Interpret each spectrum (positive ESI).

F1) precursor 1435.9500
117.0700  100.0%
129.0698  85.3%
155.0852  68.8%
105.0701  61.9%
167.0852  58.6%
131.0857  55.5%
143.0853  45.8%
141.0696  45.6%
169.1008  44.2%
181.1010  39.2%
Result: By mass alone: 169.1008 C13H13+, 155.0852 C12H11+, 143.0853 C11H11+, 141.0696 C11H9+, 131.0857 C10H11+, 129.0698 C10H9+, 117.0700 C9H9+, 105.0701 C8H9+. Eluted at 469 s.

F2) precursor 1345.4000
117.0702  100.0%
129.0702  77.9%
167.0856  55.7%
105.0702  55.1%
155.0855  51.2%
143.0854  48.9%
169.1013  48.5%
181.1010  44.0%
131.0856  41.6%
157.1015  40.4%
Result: By mass alone: 169.1013 C13H13+, 157.1015 C12H13+, 155.0855 C12H11+, 143.0854 C11H11+, 131.0856 C10H11+, 129.0702 C10H9+, 117.0702 C9H9+, 105.0702 C8H9+. Eluted at 472 s.

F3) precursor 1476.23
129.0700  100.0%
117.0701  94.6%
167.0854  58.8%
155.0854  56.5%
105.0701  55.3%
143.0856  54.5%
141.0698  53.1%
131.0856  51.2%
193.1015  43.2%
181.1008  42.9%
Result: By mass alone: 155.0854 C12H11+, 143.0856 C11H11+, 141.0698 C11H9+, 131.0856 C10H11+, 129.0700 C10H9+, 117.0701 C9H9+, 105.0701 C8H9+. Eluted at 472 s.

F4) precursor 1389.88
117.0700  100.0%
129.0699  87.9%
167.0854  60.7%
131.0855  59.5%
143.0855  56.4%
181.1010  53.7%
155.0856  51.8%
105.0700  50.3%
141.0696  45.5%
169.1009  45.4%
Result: By mass alone: 169.1009 C13H13+, 155.0856 C12H11+, 143.0855 C11H11+, 141.0696 C11H9+, 131.0855 C10H11+, 129.0699 C10H9+, 117.0700 C9H9+, 105.0700 C8H9+. Eluted at 469 s.

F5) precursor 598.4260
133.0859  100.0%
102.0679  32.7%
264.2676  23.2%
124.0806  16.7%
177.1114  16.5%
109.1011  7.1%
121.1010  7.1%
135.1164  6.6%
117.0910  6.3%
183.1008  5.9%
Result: By mass alone: 135.1164 C10H15+, 133.0859 C6H13O3+, 121.1010 C9H13+, 117.0910 C6H13O2+, 109.1011 C8H13+. Eluted at 449 s.

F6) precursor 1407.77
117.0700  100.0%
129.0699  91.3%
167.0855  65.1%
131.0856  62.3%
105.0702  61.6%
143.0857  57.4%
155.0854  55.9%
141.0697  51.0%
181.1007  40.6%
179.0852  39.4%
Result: By mass alone: 155.0854 C12H11+, 143.0857 C11H11+, 141.0697 C11H9+, 131.0856 C10H11+, 129.0699 C10H9+, 117.0700 C9H9+, 105.0702 C8H9+. Eluted at 468 s.

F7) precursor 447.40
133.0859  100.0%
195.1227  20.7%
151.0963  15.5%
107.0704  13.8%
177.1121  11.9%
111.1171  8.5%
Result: By mass alone: 133.0859 C6H13O3+, 111.1171 C8H15+, 107.0704 C4H11O3+. Eluted at 468 s.

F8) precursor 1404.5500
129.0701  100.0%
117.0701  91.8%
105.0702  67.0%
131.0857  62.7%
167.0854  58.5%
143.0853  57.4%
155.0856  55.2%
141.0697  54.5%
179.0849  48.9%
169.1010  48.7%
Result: By mass alone: 169.1010 C13H13+, 155.0856 C12H11+, 143.0853 C11H11+, 141.0697 C11H9+, 131.0857 C10H11+, 129.0701 C10H9+, 117.0701 C9H9+, 105.0702 C8H9+. Eluted at 469 s.

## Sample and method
Listed for the study as a whole: Homo sapiens, Felis catus
MS platform: qExactive
Study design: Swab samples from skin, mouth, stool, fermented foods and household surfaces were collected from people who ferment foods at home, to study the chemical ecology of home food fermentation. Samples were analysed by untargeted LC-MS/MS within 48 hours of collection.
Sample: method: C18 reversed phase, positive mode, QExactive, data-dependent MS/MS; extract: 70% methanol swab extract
Data set: Fermentation Festival Samples GNPS
